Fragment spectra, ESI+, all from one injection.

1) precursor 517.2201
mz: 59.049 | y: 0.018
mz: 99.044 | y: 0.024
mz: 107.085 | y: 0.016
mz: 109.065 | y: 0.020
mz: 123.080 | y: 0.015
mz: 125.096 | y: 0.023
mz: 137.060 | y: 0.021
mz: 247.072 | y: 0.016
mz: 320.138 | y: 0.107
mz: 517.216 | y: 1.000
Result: Ranked ion formulas (unconfirmed): C29H34NaO7+ (92% of fragment height). Small ions: 137.060 C8H9O2+, 125.096 C8H13O+, 123.080 C8H11O+, 109.065 C7H9O+, 107.085 C8H11+, 99.044 C5H7O2+, 59.049 C3H7O+. Retention time: 288 s.

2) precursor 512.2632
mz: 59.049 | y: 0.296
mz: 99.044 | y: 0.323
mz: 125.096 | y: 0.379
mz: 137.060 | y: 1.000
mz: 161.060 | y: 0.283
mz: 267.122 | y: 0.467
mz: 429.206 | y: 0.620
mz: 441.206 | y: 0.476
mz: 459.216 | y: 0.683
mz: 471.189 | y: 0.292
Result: Ranked ion formulas (unconfirmed): C29H38NO7+ (91% of fragment height). Under C29H38NO7+: main product ions: 459.216 C29H31O5+, 441.206 C29H29O4+, 429.206 C28H29O4+, 267.122 C14H19O5+, 161.060 C10H9O2+, 137.060 C8H9O2+, 125.096 C8H13O+, 99.044 C5H7O2+, 59.049 C3H7O+. Retention time: 288 s.

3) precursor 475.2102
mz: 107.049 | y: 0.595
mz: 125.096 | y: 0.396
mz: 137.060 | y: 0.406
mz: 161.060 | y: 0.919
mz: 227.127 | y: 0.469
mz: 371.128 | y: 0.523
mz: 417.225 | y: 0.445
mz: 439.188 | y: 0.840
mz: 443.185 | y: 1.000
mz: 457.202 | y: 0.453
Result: Ranked ion formulas (unconfirmed): C21H35N2O8S+ (85% of fragment height). Losses from the precursor: CH4O to 443.185, 2 H2O to 439.188. Small ions: 137.060 C8H9O2+, 125.096 C8H13O+, 107.049 C7H7O+. Retention time: 297 s.

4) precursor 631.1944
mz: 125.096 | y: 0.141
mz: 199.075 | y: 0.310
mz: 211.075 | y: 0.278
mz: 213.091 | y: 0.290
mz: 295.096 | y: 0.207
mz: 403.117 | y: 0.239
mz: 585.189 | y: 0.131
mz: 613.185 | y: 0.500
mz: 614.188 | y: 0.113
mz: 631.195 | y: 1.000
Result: Ranked ion formulas (unconfirmed): C38H31O9+ (92% of fragment height). The first would be C38H30O9 as [M+H]+. Under C38H31O9+: fragments: 613.185 C38H29O8+, 585.189 C37H29O7+, 403.117 C24H19O6+, 295.096 C18H15O4+, 213.091 C14H13O2+, 211.075 C14H11O2+, 199.075 C13H11O2+, 125.096 C8H13O+. Losses from the precursor: H2O to 613.185, CH2O2 to 585.189. Retention time: 301 s.

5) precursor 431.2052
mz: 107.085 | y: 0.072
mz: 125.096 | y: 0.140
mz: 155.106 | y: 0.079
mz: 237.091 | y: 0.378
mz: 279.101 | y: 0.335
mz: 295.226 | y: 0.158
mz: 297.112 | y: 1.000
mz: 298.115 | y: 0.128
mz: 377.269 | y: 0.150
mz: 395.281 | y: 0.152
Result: Small ions: 155.106 C9H15O2+, 125.096 C8H13O+, 107.085 C8H11+. Retention time: 307 s.

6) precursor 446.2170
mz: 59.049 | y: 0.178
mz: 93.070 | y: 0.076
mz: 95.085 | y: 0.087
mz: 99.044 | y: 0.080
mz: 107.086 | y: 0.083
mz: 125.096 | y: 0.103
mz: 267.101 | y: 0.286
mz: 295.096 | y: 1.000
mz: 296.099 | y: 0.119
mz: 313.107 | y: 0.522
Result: Small ions: 125.096 C8H13O+, 107.086 C8H11+, 99.044 C5H7O2+, 95.085 C7H11+, 93.070 C7H9+, 59.049 C3H7O+. Retention time: 320 s.

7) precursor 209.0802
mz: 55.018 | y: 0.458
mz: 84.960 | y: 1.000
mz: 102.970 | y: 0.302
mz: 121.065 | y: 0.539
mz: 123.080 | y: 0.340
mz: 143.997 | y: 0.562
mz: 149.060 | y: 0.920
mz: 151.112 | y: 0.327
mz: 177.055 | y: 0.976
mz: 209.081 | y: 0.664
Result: Composition C11H13O4+; not identified further. Retention time: 323 s.
Peaks:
- 55.018 C3H3O+ (loss of C8H10O3)
- 121.065 C8H9O+ (loss of C3H4O3)
- 123.080 C8H11O+ (loss of C3H2O3)
- 149.060 C9H9O2+ (loss of C2H4O2)
- 177.055 C10H9O3+ (loss of CH4O)
- 209.081 C11H13O4+ precursor

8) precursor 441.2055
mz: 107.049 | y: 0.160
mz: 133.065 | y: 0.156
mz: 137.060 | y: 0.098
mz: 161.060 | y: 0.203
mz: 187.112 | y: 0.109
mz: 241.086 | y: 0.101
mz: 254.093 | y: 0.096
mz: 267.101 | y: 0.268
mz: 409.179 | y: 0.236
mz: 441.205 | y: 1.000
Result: Reads as calcium adduct ion (CaC17H39NO7S+). Retention time: 323 s.

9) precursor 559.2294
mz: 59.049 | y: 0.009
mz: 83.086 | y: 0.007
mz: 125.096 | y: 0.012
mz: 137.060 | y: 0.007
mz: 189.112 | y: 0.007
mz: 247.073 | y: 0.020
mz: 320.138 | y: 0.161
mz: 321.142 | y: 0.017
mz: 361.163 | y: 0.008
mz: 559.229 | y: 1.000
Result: Likely formula C31H36O8 ([M+Na]+, ion C31H36NaO8+). This ion alone may not settle the call. Retention time: 323 s.
Peaks:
- 59.049 C3H7O+
- 83.086 C6H11+
- 125.096 C8H13O+
- 137.060 C8H9O2+
- 189.112 C9H17O4+
- 247.073 C15H12NaO2+
- 320.138 C19H21NaO3+•
- 559.229 C31H36NaO8+ precursor

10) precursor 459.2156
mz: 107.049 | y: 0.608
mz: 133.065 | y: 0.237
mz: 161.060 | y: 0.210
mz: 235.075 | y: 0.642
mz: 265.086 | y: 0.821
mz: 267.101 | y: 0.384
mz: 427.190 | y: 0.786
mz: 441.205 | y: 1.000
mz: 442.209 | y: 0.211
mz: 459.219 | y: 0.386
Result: Ranked ion formulas (unconfirmed): C29H31O5+ (85% of fragment height); C21H35N2O7S+ (89% of fragment height). Under C29H31O5+: fragments: 441.205 C29H29O4+, 427.190 C28H27O4+, 267.101 C17H15O3+, 265.086 C17H13O3+, 235.075 C16H11O2+, 161.060 C10H9O2+, 133.065 C9H9O+, 107.049 C7H7O+. Losses from the precursor: H2O to 441.205, CH4O to 427.190. Retention time: 323 s.

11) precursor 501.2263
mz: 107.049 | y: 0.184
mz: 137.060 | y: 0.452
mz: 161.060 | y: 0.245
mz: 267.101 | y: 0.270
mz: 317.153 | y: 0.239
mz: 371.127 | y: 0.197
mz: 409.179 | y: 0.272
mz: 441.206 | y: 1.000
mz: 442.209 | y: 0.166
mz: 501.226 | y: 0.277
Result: Likely formula C31H32O6 ([M+H]+, ion C31H33O6+). Retention time: 324 s.
Possible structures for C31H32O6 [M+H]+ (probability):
- 0.12 COc1cc(C2Oc3c(ccc4c3C3(CCCC3)Cc3cccc(OC)c3-4)C2COC(C)=O)ccc1O (in silico)
- 0.88 something else
Peaks:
- 107.049 C7H7O+
- 137.060 C8H9O2+
- 161.060 C10H9O2+
- 267.101 C17H15O3+
- 317.153 C22H21O2+ (loss of C9H12O4)
- 371.127 C24H19O4+ (loss of C7H14O2)
- 409.179 C28H25O3+ (loss of C3H8O3)
- 441.206 C29H29O4+ (loss of C2H4O2)
- 501.226 C31H33O6+ precursor

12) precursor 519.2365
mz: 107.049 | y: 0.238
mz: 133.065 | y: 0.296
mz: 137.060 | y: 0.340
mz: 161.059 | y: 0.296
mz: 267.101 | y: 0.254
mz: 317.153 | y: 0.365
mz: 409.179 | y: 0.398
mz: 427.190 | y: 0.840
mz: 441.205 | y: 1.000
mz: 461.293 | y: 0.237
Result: Ion formula probably C31H35O7+. This ion alone may not settle the call. Retention time: 324 s.
Peaks:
- 107.049 C7H7O+
- 133.065 C9H9O+
- 137.060 C8H9O2+
- 161.059 C10H9O2+
- 267.101 C17H15O3+
- 317.153 C22H21O2+
- 409.179 C28H25O3+ (loss of C3H10O4)
- 427.190 C28H27O4+ (loss of C3H8O3)
- 441.205 C29H29O4+ (loss of C2H6O3)

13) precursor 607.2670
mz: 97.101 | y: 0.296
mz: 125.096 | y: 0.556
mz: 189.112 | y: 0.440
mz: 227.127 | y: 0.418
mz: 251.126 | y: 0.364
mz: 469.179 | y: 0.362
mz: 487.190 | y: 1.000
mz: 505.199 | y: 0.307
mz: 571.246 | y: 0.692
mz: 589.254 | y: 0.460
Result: Ranked ion formulas (unconfirmed): C36H40NaO7+ (95% of fragment height). Losses from the precursor: 2 H2O to 571.246. Small ions: 125.096 C8H13O+, 97.101 C7H13+. Retention time: 327 s.

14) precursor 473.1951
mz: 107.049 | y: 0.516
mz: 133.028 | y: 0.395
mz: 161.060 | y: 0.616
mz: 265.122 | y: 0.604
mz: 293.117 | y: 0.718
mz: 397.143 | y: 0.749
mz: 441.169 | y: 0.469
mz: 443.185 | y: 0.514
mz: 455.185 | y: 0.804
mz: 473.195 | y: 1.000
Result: Ion formula probably C29H29O6+. Retention time: 330 s.
Peaks:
- 107.049 C7H7O+
- 133.028 C8H5O2+
- 161.060 C10H9O2+
- 265.122 C18H17O2+
- 293.117 C19H17O3+ (loss of C10H12O3)
- 397.143 C26H21O4+ (loss of C3H8O2)
- 441.169 C28H25O5+ (loss of CH4O)
- 443.185 C28H27O5+ (loss of CH2O)
- 455.185 C29H27O5+ (loss of H2O)
- 473.195 C29H29O6+ precursor

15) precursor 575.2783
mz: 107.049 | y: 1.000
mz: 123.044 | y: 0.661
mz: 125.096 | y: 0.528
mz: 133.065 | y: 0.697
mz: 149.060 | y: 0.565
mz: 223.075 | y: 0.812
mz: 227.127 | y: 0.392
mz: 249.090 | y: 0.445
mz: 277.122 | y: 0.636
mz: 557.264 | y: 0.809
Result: Small ions: 125.096 C8H13O+, 123.044 C7H7O2+, 107.049 C7H7O+. Retention time: 331 s.

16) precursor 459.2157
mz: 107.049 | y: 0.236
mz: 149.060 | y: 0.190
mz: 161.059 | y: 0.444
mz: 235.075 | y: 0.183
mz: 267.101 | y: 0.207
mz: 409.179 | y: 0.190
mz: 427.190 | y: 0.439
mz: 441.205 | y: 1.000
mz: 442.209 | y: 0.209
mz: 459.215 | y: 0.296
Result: Ranked ion formulas (unconfirmed): C29H31O5+ (91% of fragment height); C21H35N2O7S+ (91% of fragment height). Under C29H31O5+: fragment formulas: 441.205 C29H29O4+, 427.190 C28H27O4+, 409.179 C28H25O3+, 267.101 C17H15O3+, 235.075 C16H11O2+, 161.059 C10H9O2+, 149.060 C9H9O2+, 107.049 C7H7O+. Losses from the precursor: H2O to 441.205, CH4O to 427.190. Retention time: 361 s.

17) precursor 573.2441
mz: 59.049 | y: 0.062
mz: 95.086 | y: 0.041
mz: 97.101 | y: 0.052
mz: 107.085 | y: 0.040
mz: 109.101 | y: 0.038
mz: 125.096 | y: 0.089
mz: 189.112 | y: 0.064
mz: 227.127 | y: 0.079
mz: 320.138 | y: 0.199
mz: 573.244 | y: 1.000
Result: Ranked ion formulas (unconfirmed): C27H42O11P+ (92% of fragment height). Small ions: 125.096 C8H13O+, 109.101 C8H13+, 107.085 C8H11+, 97.101 C7H13+, 95.086 C7H11+, 59.049 C3H7O+. Retention time: 364 s.

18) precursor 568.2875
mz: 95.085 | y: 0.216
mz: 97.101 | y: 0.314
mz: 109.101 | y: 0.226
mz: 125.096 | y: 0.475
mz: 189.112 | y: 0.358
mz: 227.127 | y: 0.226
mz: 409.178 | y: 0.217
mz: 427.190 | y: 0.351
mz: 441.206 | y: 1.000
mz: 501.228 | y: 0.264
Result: Small ions: 125.096 C8H13O+, 109.101 C8H13+, 97.101 C7H13+, 95.085 C7H11+. Retention time: 365 s.

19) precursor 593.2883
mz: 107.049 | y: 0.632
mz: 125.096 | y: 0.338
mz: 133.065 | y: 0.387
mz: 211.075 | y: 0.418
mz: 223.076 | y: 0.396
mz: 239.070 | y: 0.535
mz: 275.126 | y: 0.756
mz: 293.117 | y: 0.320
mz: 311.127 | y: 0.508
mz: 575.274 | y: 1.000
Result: Ion formula probably C38H41O6+. Retention time: 374 s.
Peaks:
- 107.049 C7H7O+
- 125.096 C8H13O+
- 133.065 C9H9O+
- 211.075 C14H11O2+
- 223.076 C15H11O2+
- 239.070 C15H11O3+
- 293.117 C19H17O3+
- 311.127 C19H19O4+

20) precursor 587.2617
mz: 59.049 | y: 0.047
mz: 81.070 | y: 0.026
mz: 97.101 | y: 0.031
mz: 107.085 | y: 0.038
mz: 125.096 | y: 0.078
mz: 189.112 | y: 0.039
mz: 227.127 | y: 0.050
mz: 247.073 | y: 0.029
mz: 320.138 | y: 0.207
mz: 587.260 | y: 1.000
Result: Ranked ion formulas (unconfirmed): C28H44O11P+ (96% of fragment height). Small ions: 125.096 C8H13O+, 107.085 C8H11+, 97.101 C7H13+, 81.070 C6H9+, 59.049 C3H7O+. Retention time: 380 s.

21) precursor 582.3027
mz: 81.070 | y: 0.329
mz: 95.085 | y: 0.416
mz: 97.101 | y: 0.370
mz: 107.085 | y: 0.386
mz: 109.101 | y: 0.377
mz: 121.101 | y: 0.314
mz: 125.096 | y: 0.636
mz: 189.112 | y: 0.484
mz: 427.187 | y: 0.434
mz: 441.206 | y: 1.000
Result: Small ions: 125.096 C8H13O+, 121.101 C9H13+, 109.101 C8H13+, 107.085 C8H11+, 97.101 C7H13+, 95.085 C7H11+, 81.070 C6H9+. Retention time: 383 s.

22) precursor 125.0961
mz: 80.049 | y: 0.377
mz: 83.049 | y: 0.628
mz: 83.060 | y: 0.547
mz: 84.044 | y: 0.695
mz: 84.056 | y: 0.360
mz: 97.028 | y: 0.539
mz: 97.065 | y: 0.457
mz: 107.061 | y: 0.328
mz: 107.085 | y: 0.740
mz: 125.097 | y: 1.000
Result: Composition C8H13O+; not identified further. Retention time: 384 s.

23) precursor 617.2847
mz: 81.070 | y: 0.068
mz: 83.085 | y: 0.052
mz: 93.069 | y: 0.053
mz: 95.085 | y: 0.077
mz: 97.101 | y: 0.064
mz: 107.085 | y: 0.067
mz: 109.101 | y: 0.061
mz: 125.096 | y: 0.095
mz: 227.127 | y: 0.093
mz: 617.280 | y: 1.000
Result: Small ions: 125.096 C8H13O+, 109.101 C8H13+, 107.085 C8H11+, 97.101 C7H13+, 95.085 C7H11+, 93.069 C7H9+, 83.085 C6H11+, 81.070 C6H9+. Retention time: 402 s.

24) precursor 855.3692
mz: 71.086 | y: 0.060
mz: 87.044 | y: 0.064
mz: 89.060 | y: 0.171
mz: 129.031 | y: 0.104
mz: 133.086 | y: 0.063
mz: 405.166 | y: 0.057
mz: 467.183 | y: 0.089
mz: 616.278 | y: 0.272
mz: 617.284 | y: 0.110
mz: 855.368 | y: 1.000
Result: Small ions: 133.086 C6H13O3+, 89.060 C4H9O2+, 87.044 C4H7O2+, 71.086 C5H11+. Commonly read as 133.086 (polyethylene glycol unit), 89.060 (polyethylene glycol unit), though other structures fit. Retention time: 404 s.

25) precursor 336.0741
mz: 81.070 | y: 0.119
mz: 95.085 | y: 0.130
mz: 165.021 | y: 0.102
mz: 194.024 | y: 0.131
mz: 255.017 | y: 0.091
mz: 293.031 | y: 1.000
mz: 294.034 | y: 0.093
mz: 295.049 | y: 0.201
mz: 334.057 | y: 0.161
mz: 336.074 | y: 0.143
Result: Ranked ion formulas (unconfirmed): C15H15ClN3O4+ (77% of fragment height). Small ions: 95.085 C7H11+, 81.070 C6H9+. Retention time: 409 s.

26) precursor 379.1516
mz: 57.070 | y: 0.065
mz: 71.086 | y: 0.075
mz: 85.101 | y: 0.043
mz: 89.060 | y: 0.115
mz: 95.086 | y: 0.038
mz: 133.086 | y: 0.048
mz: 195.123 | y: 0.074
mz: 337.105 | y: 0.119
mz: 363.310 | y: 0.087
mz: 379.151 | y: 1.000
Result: Ion formula probably C21H24NaO5+. Retention time: 425 s.
Peaks:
- 57.070 C4H9+
- 71.086 C5H11+
- 85.101 C6H13+
- 95.086 C7H11+
- 337.105 C18H18NaO5+ (loss of C3H6)
- 379.151 C21H24NaO5+ precursor

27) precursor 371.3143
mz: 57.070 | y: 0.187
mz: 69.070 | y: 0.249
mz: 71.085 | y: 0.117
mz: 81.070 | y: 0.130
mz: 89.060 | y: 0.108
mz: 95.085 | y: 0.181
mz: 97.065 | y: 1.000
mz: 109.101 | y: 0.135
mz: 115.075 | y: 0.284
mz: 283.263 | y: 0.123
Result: Likely formula C22H42O4 ([M+H]+, ion C22H43O4+). Retention time: 475 s.
Peaks:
- 57.070 C4H9+
- 69.070 C5H9+
- 71.085 C5H11+
- 81.070 C6H9+
- 95.085 C7H11+
- 97.065 C6H9O+
- 109.101 C8H13+
- 115.075 C6H11O2+
- 283.263 C18H35O2+ (loss of C4H8O2)

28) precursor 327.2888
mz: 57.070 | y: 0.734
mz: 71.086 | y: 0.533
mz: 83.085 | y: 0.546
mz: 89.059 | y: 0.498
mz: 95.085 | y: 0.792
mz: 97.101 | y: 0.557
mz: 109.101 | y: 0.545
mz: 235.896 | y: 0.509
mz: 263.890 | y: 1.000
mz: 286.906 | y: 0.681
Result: Composition C20H39O3+; not identified further. A better scan would help confirm this. Retention time: 486 s.
Peaks:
- 57.070 C4H9+
- 71.086 C5H11+
- 83.085 C6H11+
- 95.085 C7H11+
- 97.101 C7H13+
- 109.101 C8H13+

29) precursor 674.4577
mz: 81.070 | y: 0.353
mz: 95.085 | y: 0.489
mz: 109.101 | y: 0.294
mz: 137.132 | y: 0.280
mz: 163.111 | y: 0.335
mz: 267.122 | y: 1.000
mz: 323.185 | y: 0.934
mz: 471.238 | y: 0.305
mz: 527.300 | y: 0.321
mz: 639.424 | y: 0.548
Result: Small ions: 163.111 C11H15O+, 137.132 C10H17+, 109.101 C8H13+, 95.085 C7H11+, 81.070 C6H9+. Retention time: 488 s.

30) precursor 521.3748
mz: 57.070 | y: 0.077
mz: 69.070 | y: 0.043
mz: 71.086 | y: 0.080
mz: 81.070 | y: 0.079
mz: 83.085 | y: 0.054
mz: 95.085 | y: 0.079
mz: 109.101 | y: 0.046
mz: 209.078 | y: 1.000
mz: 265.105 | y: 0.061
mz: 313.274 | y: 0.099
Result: Small ions: 95.085 C7H11+, 83.085 C6H11+, 81.070 C6H9+, 71.086 C5H11+, 57.070 C4H9+. Retention time: 509 s.

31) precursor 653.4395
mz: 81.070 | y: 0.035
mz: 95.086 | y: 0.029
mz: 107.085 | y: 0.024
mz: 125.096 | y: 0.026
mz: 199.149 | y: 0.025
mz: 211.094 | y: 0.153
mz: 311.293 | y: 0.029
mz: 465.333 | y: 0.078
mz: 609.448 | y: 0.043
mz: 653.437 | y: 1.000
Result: Likely formula C38H62O7 ([M+Na]+, ion C38H62NaO7+). This ion alone may not settle the call. Retention time: 522 s.
Peaks:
- 81.070 C6H9+
- 95.086 C7H11+
- 107.085 C8H11+
- 125.096 C8H13O+
- 199.149 C15H19+
- 211.094 C9H16NaO4+
- 465.333 C29H46NaO3+ (loss of C9H16O4)
- 609.448 C37H62NaO5+ (loss of CO2)
- 653.437 C38H62NaO7+ precursor

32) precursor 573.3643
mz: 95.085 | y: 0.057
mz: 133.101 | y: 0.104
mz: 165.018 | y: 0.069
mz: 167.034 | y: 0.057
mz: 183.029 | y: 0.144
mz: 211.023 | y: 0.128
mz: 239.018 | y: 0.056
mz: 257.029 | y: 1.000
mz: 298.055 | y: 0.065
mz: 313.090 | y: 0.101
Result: Small ions: 133.101 C10H13+, 95.085 C7H11+. Retention time: 529 s.

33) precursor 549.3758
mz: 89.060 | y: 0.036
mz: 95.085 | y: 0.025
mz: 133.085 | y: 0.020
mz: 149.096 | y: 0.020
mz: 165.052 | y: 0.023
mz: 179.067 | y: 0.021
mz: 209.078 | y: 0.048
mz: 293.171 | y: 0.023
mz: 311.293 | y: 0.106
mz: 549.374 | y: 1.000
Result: Ranked ion formulas (unconfirmed): C30H54NaO7+ (88% of fragment height). Small ions: 149.096 C10H13O+, 133.085 C6H13O3+, 95.085 C7H11+, 89.060 C4H9O2+. Commonly read as 133.085 (polyethylene glycol unit), 89.060 (polyethylene glycol unit), though other structures fit. Retention time: 545 s.

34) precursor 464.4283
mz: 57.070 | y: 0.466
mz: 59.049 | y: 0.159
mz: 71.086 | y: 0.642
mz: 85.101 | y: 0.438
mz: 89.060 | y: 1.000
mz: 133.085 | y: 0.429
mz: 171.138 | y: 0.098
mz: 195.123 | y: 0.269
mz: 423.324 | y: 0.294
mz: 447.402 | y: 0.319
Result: [M+NH4]+ of C26H54O5; a weak lead is 2-[2-[2-(2-octadecoxyethoxy)ethoxy]ethoxy]ethanol, CCCCCCCCCCCCCCCCCCOCCOCCOCCOCCO or something close to it. Retention time: 569 s.
Possible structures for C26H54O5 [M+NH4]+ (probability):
- 0.42 2-[2-[2-(2-octadecoxyethoxy)ethoxy]ethoxy]ethanol, CCCCCCCCCCCCCCCCCCOCCOCCOCCOCCO
- 0.58 something else
Peaks:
- 57.070 C4H9+
- 59.049 C3H7O+
- 71.086 C5H11+
- 85.101 C6H13+
- 171.138 C10H19O2+
- 195.123 C8H19O5+

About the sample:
Source given for the study: built environment
Mass spectrometer: Q Exactive
Extract: 50% ethanol
Method: C18 positive ESI Q Exactive Plus
Dataset: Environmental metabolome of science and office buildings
